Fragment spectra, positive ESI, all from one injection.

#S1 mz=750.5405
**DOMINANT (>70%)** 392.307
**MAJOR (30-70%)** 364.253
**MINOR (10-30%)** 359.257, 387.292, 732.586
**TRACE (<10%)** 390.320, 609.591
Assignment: Composition C43H77NO7P+; not identified further. Likely class: Glycerophospholipids. This scan alone may not settle the call. Elutes at 56.6 min.
Fragment ions: 359.257 C23H35O3+

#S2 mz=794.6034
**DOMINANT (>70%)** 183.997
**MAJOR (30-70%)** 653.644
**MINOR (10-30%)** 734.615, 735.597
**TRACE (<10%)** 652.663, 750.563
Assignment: Tentative composition C46H85NO7P+. This scan alone may not settle the call. Some main peaks are unassigned, so the spectrum may be mixed. Elutes at 56.7 min.

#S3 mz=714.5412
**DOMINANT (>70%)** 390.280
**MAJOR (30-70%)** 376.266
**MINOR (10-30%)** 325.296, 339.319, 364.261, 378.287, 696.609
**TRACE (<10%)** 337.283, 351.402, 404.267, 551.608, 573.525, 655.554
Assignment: Tentative composition C40H77NO7P+. Elutes at 56.8 min.

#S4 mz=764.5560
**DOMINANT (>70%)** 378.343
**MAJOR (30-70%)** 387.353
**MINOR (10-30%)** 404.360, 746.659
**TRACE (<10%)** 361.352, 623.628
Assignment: Composition C44H79NO7P+; not identified further. This scan alone may not settle the call. Elutes at 57.1 min.

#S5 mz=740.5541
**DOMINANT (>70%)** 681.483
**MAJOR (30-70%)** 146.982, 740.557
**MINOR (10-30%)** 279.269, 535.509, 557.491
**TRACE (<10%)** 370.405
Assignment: Tentatively the lipid PC O-32:1 (C40H80NO7P, [M+Na]+). Elutes at 57.1 min.
Fragment ions: 740.557 C40H80NNaO7P+ precursor | 681.483 C37H71NaO7P+ | 279.269 C19H35O+ | 146.982 C2H5NaO4P+

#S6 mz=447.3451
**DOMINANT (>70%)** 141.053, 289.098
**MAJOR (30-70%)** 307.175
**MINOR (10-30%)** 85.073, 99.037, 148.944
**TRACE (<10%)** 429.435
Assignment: Tentative composition C28H47O4+. This scan alone may not settle the call. Some main peaks are unassigned, so the spectrum may be mixed. Elutes at 57.1 min.

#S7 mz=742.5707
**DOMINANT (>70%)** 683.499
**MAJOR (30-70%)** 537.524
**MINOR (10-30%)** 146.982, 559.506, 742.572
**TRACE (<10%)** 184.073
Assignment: Likely formula C40H82NO7P ([M+Na]+, ion C40H82NNaO7P+). Likely class: Glycerophospholipids. Elutes at 57.2 min.
Fragment ions: 742.572 C40H82NNaO7P+ precursor | 683.499 C37H73NaO7P+ | 537.524 C35H69O3+ | 146.982 C2H5NaO4P+

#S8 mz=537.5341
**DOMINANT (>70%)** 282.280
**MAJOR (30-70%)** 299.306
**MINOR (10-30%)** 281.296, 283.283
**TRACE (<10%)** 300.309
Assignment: Tentatively N-[2-(hexadecanoylamino)ethyl]hexadecanamide, CCCCCCCCCCCCCCCC(=O)NCCNC(=O)CCCCCCCCCCCCCCC or a related isomer (C34H68N2O2, [M+H]+). Likely class: Fatty Acyls. Elutes at 57.3 min.
Fragment ions: 299.306 C18H39N2O+ | 282.280 C18H36NO+ | 281.296 C18H37N2+
Chance of each structure for C34H68N2O2 [M+H]+: 0.68 N-[2-(hexadecanoylamino)ethyl]hexadecanamide, CCCCCCCCCCCCCCCC(=O)NCCNC(=O)CCCCCCCCCCCCCCC | 0.32 not listed

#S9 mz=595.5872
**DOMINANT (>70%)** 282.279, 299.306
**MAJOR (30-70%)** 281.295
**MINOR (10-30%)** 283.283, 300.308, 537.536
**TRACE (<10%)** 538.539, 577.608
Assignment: Formula candidates: C36H75N4O2+ 0.18. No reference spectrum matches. Elutes at 57.3 min.

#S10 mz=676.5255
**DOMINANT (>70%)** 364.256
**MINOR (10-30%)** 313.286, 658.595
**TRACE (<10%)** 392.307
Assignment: Composition C37H75NO7P+; not identified further. This scan alone may not settle the call. Elutes at 57.3 min.

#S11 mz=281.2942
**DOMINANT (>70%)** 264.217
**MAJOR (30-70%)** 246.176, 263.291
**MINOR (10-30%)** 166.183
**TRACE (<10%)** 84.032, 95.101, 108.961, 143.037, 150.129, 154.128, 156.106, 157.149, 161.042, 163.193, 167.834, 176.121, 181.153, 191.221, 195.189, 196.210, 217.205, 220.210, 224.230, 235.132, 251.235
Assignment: Tentative composition C18H37N2+. May be an in-source fragment. Some main peaks are unassigned, so the spectrum may be mixed. Elutes at 57.4 min.

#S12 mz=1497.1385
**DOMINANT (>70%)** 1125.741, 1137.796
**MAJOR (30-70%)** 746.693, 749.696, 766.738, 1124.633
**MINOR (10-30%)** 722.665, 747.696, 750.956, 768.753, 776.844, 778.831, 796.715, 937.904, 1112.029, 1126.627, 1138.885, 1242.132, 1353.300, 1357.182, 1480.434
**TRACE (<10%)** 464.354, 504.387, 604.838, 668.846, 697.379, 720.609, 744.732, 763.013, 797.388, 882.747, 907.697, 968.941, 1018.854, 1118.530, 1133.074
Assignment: Tentative composition C82H164NO17P2+. This scan alone may not settle the call. Some main peaks are unassigned, so the spectrum may be mixed. Elutes at 57.4 min.

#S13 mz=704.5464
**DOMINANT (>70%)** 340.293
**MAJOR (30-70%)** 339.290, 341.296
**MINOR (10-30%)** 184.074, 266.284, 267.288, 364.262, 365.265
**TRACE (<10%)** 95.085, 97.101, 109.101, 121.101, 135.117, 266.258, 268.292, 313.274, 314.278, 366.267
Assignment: Tentative composition C39H77NO7P+. The selected precursor is its M+2 isotope peak. Elutes at 57.6 min.

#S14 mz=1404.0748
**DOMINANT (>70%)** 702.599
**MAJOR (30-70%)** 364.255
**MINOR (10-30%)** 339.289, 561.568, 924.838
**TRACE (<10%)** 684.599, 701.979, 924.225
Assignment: Composition C78H153N2O14P2+; not identified further. Another ion of the same compound would help confirm this. Some main peaks are unassigned, so the spectrum may be mixed. Elutes at 57.6 min.

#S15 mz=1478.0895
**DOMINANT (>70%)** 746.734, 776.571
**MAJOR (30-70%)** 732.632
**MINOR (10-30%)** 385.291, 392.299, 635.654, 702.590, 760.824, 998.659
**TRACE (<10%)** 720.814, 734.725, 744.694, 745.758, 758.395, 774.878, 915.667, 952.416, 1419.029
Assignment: Tentative composition C82H156N2NaO14P2+. Another ion of the same compound would help confirm this. Some main peaks are unassigned, so the spectrum may be mixed. Elutes at 57.6 min.

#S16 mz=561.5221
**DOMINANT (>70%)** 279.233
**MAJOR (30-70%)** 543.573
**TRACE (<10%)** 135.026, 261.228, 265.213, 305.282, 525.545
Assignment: Likely formula C37H68O3 ([M+H]+, ion C37H69O3+). This scan alone may not settle the call. Elutes at 57.6 min.
Fragment ions: 279.233 C18H31O2+

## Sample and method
Organism: Homo sapiens
Acquired on: LTQ Orbitrap Velos
Study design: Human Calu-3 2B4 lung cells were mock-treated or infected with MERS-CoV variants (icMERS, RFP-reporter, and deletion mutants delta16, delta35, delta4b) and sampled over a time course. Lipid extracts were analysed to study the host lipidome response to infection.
Sample: method: lipidomics, positive mode; time: 18 hours; treatment: MERS-CoV delta4b mutant infection; material: Calu-3 2B4 cells
Title: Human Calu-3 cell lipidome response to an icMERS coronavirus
